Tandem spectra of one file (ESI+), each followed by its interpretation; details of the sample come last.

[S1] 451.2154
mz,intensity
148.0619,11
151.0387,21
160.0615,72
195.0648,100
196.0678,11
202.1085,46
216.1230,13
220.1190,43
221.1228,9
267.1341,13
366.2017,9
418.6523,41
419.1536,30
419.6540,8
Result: Small ions: 160.0615 C7H6N5+, 148.0619 C6H6N5+. No formula scored well. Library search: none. Elutes at 3.3 min.

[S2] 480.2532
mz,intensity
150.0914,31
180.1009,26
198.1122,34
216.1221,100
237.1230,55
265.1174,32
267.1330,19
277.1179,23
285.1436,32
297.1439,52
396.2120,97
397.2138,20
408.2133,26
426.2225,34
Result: Precursor loses 3 H2O to 426.2225. Small ions: 150.0914 C9H12NO+. No formula scored well. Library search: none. Elutes at 3.4 min.

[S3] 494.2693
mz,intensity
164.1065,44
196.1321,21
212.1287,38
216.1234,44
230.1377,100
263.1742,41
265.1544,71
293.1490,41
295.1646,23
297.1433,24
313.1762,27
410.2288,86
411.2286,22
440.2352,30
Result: No formula scored well. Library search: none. Elutes at 3.4 min.

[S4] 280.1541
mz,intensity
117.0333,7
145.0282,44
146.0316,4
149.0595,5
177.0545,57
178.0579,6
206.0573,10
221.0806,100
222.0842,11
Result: Likely Feruloylcholine, COc1cc(C=CC(=O)OCC[N+](C)(C)C)ccc1O (C15H22NO4, [M]+). Likely class: Cinnamic acids and derivatives. Estimated probability 0.77. Elutes at 3.3 min.
Fragment ions: 117.0333 C8H5O+; 145.0282 C9H5O2+; 149.0595 C9H9O2+ (piece *C=Cc1ccc(O)c(OC)c1); 177.0545 C10H9O3+ feruloyl acylium; 206.0573 C11H10O4+•; 221.0806 C12H13O4+ (piece *CCOC(=O)C=Cc1ccc(O)c(OC)c1)
Candidates for C15H22NO4 [M]+, with the chance of each: Feruloylcholine, COc1cc(C=CC(=O)OCC[N+](C)(C)C)ccc1O (77%); COc1ccc(C=CC(=O)OCC[N+](C)(C)C)cc1O (5%); not listed (18%)

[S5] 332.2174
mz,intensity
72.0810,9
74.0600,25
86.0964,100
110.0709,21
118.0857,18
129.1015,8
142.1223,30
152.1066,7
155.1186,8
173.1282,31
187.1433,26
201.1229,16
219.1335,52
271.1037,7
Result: Best ion formula, uncertain: C15H30N3O5+. A better scan would help confirm this. Estimated probability 0.71. Elutes at 3.3 min.
Fragment ions: 72.0810 C4H10N+; 74.0600 C3H8NO+; 86.0964 C5H12N+; 110.0709 C5H8N3+; 118.0857 C5H12NO2+; 129.1015 C6H13N2O+; 142.1223 C8H16NO+; 152.1066 C9H14NO+; 155.1186 C8H15N2O+; 173.1282 C8H17N2O2+; 187.1433 C9H19N2O2+; 201.1229 C9H17N2O3+; 219.1335 C9H19N2O4+
Candidates for C15H29N3O5 [M+H]+, with the chance of each: Thr-Val-Ile, CCC(C)C(NC(=O)C(NC(=O)C(N)C(C)O)C(C)C)C(=O)O (12%); Thr-Val-Leu, CC(C)CC(NC(=O)C(NC(=O)C(N)C(C)O)C(C)C)C(=O)O (11%); not listed (77%)

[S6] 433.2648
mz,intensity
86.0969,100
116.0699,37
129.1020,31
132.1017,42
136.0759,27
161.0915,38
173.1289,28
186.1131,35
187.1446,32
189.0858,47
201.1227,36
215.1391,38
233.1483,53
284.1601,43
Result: Small ions: 173.1289 C8H17N2O2+, 161.0915 C6H13N2O3+, 136.0759 C8H10NO+, 132.1017 C6H14NO2+, 129.1020 C6H13N2O+, 86.0969 C5H12N+. Possible markers: 136.0759 (tyrosine immonium), 86.0969 (leucine or isoleucine immonium). No formula scored well. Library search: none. Elutes at 3.4 min.

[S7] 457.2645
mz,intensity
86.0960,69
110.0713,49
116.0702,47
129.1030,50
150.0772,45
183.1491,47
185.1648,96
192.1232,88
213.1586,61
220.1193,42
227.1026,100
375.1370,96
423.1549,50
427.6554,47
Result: Likely formula C21H36N4O7 ([M+H]+, ion C21H37N4O7+). A better scan would help confirm this. Estimated probability 0.92. Elutes at 3.3 min.
Fragment ions: 86.0960 C5H12N+; 110.0713 C5H8N3+; 116.0702 C5H10NO2+; 129.1030 C6H13N2O+; 183.1491 C10H19N2O+; 185.1648 C10H21N2O+; 192.1232 C8H18NO4+; 227.1026 C10H15N2O4+
Candidates for C21H36N4O7 [M+H]+, with the chance of each: CC(C)CC(NC(=O)C(N)C(C)C)C(=O)NC(CCC(=O)O)C(=O)N1CCCC1C(=O)O (in silico) (8%); CCC(C)C(NC(=O)C(N)C(C)C)C(=O)NC(CCC(=O)O)C(=O)N1CCCC1C(=O)O (in silico) (4%); not listed (88%)

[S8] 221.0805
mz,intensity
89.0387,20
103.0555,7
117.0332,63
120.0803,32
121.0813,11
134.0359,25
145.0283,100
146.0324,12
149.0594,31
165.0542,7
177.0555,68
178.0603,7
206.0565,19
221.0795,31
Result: Precursor loses C5H8O4 to 89.0387. Small ions: 89.0387 C7H5+. No formula scored well. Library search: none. Elutes at 3.3 min.

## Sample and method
Source given for the study: food metagenome
Acquired on: maXis
Method: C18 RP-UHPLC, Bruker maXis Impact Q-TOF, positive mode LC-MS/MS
Material: food and beverage
Extract: ethanol
Study: Global Foodomics dataset 3500
Accession: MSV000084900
